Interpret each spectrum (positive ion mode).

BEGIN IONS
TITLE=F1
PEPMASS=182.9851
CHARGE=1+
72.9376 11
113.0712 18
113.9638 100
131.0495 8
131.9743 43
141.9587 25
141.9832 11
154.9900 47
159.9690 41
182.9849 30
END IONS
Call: Reads as inorganic or metal-containing ion. (p = 0.80). Retention 1615 s.

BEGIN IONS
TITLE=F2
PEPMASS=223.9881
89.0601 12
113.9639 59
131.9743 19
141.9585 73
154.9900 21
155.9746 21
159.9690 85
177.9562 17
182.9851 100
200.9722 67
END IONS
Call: Reads as inorganic or metal-containing ion. (p = 0.80). Retention 1615 s.

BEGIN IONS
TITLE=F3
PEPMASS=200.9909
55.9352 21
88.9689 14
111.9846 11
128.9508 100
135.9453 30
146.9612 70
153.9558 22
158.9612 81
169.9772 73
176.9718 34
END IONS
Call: Reads as inorganic or metal-containing ion. (p = 0.80). Retention 1615 s.

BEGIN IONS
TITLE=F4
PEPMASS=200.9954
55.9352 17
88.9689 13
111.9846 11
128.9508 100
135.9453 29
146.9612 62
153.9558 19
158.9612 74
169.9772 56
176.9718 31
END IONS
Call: Reads as inorganic or metal-containing ion. (p = 0.80). Retention 1616 s.

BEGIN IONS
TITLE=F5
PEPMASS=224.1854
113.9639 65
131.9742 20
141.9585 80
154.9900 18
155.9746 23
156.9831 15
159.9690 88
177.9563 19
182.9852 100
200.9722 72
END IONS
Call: The ion is C10H26NO4+. Much of the strong signal is not assigned to this ion. Retention 1617 s.

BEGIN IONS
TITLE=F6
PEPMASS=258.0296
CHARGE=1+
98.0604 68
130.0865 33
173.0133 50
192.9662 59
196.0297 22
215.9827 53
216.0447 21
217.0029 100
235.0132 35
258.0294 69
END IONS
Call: Reads as iron adduct ion (FeC8H14N2O4+). (p = 0.82). Retention 1618 s.

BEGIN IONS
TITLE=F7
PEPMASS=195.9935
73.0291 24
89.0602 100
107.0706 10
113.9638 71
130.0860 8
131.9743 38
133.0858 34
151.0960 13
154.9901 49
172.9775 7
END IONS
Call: Reads as inorganic or metal-containing ion. (p = 0.80). Retention 1618 s.

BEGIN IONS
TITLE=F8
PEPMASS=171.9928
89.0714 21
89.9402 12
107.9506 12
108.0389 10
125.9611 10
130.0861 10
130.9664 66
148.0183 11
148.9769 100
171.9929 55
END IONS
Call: Reads as inorganic or metal-containing ion. (p = 0.80). Retention 1619 s.

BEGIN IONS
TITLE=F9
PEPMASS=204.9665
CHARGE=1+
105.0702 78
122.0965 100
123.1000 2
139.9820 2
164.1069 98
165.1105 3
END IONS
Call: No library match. Formula: undetermined. Retention 1619 s.

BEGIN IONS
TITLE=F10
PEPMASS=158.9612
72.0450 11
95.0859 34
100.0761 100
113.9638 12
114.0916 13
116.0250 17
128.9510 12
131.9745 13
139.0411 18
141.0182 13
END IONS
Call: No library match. Formula: undetermined. Neutral losses: CH2O to 128.9510. Retention 1619 s.

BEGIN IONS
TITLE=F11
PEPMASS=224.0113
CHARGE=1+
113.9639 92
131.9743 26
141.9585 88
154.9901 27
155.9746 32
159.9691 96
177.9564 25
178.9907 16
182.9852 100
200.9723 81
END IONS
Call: Reads as inorganic or metal-containing ion. (p = 0.80). Retention 1620 s.

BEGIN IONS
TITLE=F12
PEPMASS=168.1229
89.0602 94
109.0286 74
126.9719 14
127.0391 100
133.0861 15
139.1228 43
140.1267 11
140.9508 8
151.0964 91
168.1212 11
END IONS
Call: C6H18NO4+; most likely C6H14O4 as [M+NH4]+. No structure assigned. Retention 1620 s.

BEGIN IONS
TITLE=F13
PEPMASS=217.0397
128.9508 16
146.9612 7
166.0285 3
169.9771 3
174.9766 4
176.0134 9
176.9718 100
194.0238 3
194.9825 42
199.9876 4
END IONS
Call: Reads as inorganic or metal-containing ion. (p = 0.80). Retention 1620 s.

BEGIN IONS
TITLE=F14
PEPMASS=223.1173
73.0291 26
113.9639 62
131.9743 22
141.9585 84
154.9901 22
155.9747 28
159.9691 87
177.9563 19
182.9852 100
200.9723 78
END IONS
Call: Best ion formula, uncertain: C9H19O6+. Much of the strong signal is not assigned to this ion. Retention 1621 s.

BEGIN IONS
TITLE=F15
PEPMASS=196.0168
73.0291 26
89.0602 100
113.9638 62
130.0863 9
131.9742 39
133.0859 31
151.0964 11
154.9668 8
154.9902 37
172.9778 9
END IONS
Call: Reads as iron adduct ion (FeC6H10N3O+). (p = 0.94). Retention 1622 s.

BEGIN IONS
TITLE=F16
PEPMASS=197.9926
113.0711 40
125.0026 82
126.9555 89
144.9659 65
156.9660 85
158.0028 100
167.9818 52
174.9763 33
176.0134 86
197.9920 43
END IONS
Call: Reads as inorganic or metal-containing ion. (p = 0.80). Retention 1622 s.

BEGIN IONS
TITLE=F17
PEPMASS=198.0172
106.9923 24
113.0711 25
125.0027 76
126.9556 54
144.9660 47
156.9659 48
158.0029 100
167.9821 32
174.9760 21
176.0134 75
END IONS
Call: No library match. Formula: undetermined. Retention 1623 s.

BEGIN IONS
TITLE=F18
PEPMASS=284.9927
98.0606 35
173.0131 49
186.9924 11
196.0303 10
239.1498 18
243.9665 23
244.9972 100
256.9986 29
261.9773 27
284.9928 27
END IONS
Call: Reads as iron adduct ion (FeC9H11NO6+). (p = 0.53). Retention 1623 s.

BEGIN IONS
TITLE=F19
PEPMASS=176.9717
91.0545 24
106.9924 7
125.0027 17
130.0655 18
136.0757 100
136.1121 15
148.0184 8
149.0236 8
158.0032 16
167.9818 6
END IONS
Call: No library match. Formula: undetermined. Retention 1624 s.

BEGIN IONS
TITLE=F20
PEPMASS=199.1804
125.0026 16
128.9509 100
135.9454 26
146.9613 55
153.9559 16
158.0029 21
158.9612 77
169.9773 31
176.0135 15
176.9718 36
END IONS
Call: Best ion formula, uncertain: C11H23N2O+. This spectrum alone may not be enough to confirm it. Much of the strong signal is not assigned to this ion. Retention 1624 s.

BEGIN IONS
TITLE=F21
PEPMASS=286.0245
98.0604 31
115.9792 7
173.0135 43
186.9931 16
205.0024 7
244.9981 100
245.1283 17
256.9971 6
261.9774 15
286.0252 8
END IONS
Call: Reads as iron adduct ion (FeC9H14N2O5+). (p = 0.67). Retention 1624 s.

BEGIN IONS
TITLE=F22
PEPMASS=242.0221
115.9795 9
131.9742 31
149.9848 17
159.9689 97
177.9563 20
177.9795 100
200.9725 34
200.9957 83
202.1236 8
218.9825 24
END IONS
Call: Reads as inorganic or metal-containing ion. (p = 0.80). Retention 1626 s.

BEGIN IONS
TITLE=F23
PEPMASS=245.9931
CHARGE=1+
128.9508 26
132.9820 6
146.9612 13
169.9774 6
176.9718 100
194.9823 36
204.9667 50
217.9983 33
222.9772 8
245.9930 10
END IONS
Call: Reads as inorganic or metal-containing ion. (p = 0.80). Retention 1626 s.

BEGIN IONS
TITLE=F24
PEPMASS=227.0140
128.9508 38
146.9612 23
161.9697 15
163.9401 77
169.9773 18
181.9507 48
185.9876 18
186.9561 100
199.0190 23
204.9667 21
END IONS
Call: Reads as inorganic or metal-containing ion. (p = 0.80). Retention 1627 s.

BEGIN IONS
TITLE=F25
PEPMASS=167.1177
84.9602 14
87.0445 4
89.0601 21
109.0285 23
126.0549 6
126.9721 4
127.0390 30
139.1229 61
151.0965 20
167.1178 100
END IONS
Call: Best ion formula, uncertain: C9H15N2O+. This ion alone may not settle the call. Retention 1628 s.

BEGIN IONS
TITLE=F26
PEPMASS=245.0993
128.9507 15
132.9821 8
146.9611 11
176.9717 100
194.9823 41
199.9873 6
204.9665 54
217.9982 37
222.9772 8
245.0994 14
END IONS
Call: Best ion formula, uncertain: C9H18NaO6+. This ion alone may not settle the call. Much of the strong signal is not assigned to this ion. Retention 1628 s.

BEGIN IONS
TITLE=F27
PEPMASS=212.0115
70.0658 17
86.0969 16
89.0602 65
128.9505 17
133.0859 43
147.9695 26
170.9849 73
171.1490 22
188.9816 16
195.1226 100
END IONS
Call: Reads as metal adduct ion. (p = 0.66). Retention 1628 s.

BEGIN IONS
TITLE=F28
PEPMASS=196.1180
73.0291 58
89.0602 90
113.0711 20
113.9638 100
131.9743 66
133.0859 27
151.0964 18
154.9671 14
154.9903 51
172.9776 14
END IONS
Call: The ion is C7H18NO5+. Much of the strong signal is not assigned to this ion. Retention 1630 s.

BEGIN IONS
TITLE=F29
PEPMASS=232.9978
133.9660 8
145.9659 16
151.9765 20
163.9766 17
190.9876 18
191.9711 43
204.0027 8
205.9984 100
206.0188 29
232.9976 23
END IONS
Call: Reads as inorganic or metal-containing ion. (p = 0.80). Retention 1631 s.

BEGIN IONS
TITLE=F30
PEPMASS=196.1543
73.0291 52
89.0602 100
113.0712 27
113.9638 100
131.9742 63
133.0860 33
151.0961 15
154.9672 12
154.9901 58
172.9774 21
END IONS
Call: Best ion formula, uncertain: C8H22NO4+. This spectrum alone may not be enough to confirm it. Much of the strong signal is not assigned to this ion. Retention 1631 s.

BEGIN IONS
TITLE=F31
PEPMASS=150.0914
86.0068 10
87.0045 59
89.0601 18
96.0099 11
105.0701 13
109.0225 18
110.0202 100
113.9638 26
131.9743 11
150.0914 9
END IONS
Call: The ion is C9H12NO+. Much of the strong signal is not assigned to this ion. Retention 1631 s.

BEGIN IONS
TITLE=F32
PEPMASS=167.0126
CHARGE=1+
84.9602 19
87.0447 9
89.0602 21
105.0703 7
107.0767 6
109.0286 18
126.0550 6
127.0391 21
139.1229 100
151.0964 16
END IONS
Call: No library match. Formula: undetermined. Fragments with one fitting formula: 87.0447 C4H7O2+. Retention 1632 s.

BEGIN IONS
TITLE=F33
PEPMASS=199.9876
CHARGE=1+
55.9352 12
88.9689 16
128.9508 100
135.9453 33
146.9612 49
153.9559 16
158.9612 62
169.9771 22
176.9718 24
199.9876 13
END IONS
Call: Reads as inorganic or metal-containing ion. (p = 0.80). Retention 1633 s.

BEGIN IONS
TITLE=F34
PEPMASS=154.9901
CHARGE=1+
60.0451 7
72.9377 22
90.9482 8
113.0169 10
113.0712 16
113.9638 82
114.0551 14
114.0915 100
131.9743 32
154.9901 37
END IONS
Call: Reads as iron adduct ion (FeC4H7N2O+). (p = 0.92). Retention 1633 s.

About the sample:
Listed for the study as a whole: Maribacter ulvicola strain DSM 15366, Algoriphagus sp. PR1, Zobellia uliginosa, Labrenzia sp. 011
Study design: Marine bacteria were cultured in marine broth and extracted by solid-phase extraction with stepwise methanol elution (20, 50, 100%). The data are for metabolite profiling of the extracts, with no defined comparison.
Run details: medium: marine broth; extract: SPE with methanol steps (20, 50, 100%)
Study: SPE extracts of four marine bacteria cultured in marine broth
Repository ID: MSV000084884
